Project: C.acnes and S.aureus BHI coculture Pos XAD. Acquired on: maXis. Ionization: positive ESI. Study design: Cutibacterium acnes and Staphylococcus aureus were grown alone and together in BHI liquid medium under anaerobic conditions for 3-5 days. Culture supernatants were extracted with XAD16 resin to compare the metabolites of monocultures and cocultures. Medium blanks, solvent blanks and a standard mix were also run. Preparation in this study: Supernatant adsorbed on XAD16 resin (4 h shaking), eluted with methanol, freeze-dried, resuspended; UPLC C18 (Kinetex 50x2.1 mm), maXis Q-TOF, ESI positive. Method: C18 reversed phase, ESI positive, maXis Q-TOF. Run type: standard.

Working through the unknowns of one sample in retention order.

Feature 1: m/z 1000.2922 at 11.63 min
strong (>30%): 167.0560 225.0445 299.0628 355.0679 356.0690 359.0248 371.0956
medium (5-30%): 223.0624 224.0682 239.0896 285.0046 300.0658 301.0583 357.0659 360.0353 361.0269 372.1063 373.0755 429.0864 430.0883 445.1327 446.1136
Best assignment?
Reads as siloxane background ion. Confidence 0.95.

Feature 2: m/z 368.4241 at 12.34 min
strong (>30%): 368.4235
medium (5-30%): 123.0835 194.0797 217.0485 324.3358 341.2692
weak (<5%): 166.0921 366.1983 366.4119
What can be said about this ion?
Best ion formula, uncertain: C25H54N+.

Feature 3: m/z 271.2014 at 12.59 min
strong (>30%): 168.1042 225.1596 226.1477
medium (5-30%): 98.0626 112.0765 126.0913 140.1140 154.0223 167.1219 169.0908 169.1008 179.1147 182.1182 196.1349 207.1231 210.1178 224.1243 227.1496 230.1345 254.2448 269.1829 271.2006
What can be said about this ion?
Precursor loses C2H6O to 225.1596. Low-mass fragments fit 126.0913 C7H12NO+.
